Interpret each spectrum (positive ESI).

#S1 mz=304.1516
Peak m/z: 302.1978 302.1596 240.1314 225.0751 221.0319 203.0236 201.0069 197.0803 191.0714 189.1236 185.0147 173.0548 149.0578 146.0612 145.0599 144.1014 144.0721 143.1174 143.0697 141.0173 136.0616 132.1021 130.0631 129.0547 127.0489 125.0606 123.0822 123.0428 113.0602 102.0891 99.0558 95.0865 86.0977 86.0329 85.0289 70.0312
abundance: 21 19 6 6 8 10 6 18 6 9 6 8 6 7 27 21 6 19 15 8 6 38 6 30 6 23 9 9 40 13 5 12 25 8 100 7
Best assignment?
Ion C12H22N3O6+, likely [M+H]+ of C12H21N3O6; structure open. Estimated probability 0.72. Observed at 45 s.
Peak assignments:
m/z 225.0751 C11H13O5+ (CH9N3O lost)
m/z 197.0803 C10H13O4+
m/z 189.1236 C8H17N2O3+
m/z 173.0548 C6H9N2O4+
m/z 145.0599 C5H9N2O3+
m/z 144.1014 C7H14NO2+
m/z 143.1174 C7H15N2O+
m/z 143.0697 C7H11O3+
m/z 141.0173 C6H5O4+
m/z 132.1021 C6H14NO2+
m/z 129.0547 C6H9O3+
m/z 125.0606 C7H9O2+
m/z 113.0602 C6H9O2+
m/z 99.0558 C4H7N2O+
m/z 95.0865 C7H11+
m/z 85.0289 C4H5O2+

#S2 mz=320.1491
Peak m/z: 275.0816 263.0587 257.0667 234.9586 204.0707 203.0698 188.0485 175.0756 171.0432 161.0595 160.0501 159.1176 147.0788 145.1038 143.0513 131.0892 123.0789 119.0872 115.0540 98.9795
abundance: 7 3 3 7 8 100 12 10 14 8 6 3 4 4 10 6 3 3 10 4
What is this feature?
Ion C17H22NO5+, likely [M+H]+ of C17H21NO5; structure open. Estimated probability 0.89. Observed at 227 s.
Peak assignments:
m/z 203.0698 C12H11O3+
m/z 175.0756 C11H11O2+
m/z 171.0432 C11H7O2+
m/z 161.0595 C10H9O2+
m/z 115.0540 C9H7+
Chance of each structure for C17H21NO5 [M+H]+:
COc1cc(C=CC=CC(=O)NC(C(=O)O)C(C)C)ccc1O (in silico) (15%)
none of these (85%)

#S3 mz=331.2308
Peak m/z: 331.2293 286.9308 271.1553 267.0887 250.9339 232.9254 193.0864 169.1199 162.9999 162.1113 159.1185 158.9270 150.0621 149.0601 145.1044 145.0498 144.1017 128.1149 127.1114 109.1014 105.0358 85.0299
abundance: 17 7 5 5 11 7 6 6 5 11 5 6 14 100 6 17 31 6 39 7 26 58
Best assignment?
Ion formula C17H32NO5+; adduct and structure open. The selected precursor is its M+1 isotope peak. Estimated probability 0.91. Observed at 258 s.

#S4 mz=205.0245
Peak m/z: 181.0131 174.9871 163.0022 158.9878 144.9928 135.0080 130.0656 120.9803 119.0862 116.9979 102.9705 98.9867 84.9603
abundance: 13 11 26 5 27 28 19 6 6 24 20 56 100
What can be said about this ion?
No formula scored well. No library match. Observed at 264 s.

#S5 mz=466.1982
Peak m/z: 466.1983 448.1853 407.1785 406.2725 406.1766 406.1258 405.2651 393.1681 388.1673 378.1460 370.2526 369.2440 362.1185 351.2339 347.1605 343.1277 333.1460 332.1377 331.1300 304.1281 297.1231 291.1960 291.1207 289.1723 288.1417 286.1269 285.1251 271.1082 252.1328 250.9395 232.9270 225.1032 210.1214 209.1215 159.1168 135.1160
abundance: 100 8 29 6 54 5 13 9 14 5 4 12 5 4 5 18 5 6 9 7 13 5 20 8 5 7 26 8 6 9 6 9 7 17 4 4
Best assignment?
Tentative composition C25H28N3O6+. Estimated probability 0.54. Observed at 280 s.
Peak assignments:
m/z 466.1983 C25H28N3O6+ (precursor)
m/z 448.1853 C25H26N3O5+ (H2O lost)
m/z 406.1766 C23H24N3O4+ (C2H4O2 lost)
m/z 347.1605 C18H23N2O5+
m/z 343.1277 C18H19N2O5+
m/z 333.1460 C17H21N2O5+
m/z 332.1377 C20H18N3O2+
m/z 331.1300 C17H19N2O5+
m/z 304.1281 C15H18N3O4+
m/z 297.1231 C17H17N2O3+
m/z 291.1207 C14H17N3O4+•
m/z 285.1251 C19H15N3+•
m/z 271.1082 C15H15N2O3+
m/z 252.1328 C12H18N3O3+
m/z 225.1032 C14H13N2O+
m/z 159.1168 C12H15+
m/z 135.1160 C10H15+
Chance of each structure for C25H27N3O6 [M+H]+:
Uroerythrin, C=CC1=C(C)C(=O)N=C1C=c1[nH]c(=Cc2[nH]c(O)c(C)c2CCC(=O)O)c(CCC(=O)O)c1C (39%)
none of these (61%)

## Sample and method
Organism or sample type: Homo sapiens
Instrument: impact
Run details: material: Urine; clinical group: type 1 diabetes; method: C18 RP-UHPLC, positive mode, Bruker Maxis Impact
Project: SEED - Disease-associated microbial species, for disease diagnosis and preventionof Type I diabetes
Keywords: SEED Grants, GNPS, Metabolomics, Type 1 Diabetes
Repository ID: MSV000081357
